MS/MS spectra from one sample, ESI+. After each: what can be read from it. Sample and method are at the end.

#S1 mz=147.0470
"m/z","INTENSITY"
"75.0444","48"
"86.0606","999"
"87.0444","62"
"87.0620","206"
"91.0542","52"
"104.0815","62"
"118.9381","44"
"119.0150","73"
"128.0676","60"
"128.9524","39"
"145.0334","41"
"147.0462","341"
Ion formula probably C6H11O2S+. Another ion of the same compound would help confirm this. Much of the strong signal is not assigned to this ion. Retention 0.6 min.

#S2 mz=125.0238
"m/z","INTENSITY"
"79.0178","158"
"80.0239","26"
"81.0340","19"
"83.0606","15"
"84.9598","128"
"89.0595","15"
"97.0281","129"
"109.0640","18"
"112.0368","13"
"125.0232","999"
Ion formula probably C6H5O3+. Estimated probability 0.57. Retention 1.1 min.
Ranked candidates for C6H4O3 [M+H]+: 0.11 2,5-Furandicarboxaldehyde, O=Cc1ccc(C=O)o1; 0.04 7-oxabicyclo[4.1.0]hepta-1,3,5-triene-2,5-diol, Oc1ccc(O)c2c1O2; 0.04 2-oxopyran-4-carbaldehyde, O=Cc1ccoc(=O)c1; 0.03 O=C1C=CC(O)=CC1=O (in silico); 0.03 7-oxabicyclo[4.1.0]hepta-1(6),2,4-triene-2,3-diol, Oc1ccc2c(c1O)O2; 0.75 other
Peak assignments: 125.0232 C6H5O3+ (precursor); 97.0281 C5H5O2+ (loss of CO); 81.0340 C5H5O+ (loss of CO2); 79.0178 C5H3O+ (loss of CH2O2)

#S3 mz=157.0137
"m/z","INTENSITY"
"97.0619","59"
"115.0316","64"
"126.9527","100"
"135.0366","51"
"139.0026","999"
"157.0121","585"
Likely formula C6H4O5 ([M+H]+, ion C6H5O5+). Estimated probability 0.85. Retention 0.9 min.
Ranked candidates for C6H4O5 [M+H]+: 0.43 2,5-Furandicarboxylic acid, O=C(O)c1ccc(C(=O)O)o1; 0.06 5-hydroxy-4-oxopyran-3-carboxylic acid, O=C(O)c1cocc(O)c1=O; 0.51 other

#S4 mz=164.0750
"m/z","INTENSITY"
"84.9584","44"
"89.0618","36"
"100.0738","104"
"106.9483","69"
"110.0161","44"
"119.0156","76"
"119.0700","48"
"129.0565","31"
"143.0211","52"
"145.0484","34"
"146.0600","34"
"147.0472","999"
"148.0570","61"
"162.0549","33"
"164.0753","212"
Ion formula C6H14NO2S+; adduct and structure open. This scan alone may not settle the call. Estimated probability 0.93. Retention 0.7 min.
Peak assignments: 164.0753 C6H14NO2S+ (precursor); 147.0472 C6H11O2S+ (loss of NH3); 119.0156 C4H7O2S+ (loss of C2H7N)

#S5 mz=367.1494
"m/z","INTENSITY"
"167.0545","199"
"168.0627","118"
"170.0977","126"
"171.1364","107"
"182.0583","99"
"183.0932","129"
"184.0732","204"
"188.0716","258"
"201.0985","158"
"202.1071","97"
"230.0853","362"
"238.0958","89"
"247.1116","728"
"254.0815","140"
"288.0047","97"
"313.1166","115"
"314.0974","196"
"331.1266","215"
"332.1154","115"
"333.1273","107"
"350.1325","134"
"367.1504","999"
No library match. Formula: undetermined. Mass differences fit 2 H2O to 331.1266, 3 H2O to 313.1166. Retention 1.1 min.

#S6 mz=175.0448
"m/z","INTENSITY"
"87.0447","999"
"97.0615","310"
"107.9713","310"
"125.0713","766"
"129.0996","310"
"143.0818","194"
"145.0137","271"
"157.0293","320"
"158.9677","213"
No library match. Formula: undetermined. By mass alone: 87.0447 C4H7O2+. Retention 0.8 min.

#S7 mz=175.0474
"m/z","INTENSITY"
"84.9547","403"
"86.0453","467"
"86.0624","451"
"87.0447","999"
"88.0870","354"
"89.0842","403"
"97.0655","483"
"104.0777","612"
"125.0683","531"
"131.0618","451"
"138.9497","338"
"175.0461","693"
Ion formula probably C7H8N2NaO2+. Another ion of the same compound would help confirm this. Retention 0.8 min.

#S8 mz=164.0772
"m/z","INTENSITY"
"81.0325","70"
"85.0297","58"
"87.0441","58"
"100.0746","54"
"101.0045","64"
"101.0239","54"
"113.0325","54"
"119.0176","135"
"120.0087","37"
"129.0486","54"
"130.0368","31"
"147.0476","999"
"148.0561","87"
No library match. Formula: undetermined. By mass alone: 87.0441 C4H7O2+. Retention 0.7 min.

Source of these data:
Organism or sample type: Homo sapiens
MS platform: maXis impact HD
Study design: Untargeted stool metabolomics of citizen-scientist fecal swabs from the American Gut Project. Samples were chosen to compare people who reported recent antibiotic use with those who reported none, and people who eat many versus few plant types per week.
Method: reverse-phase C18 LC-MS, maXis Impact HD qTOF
Extract: 90% ethanol-water
Material: stool (fecal swab)
Project: American Gut Phase 1 - Metabolomics
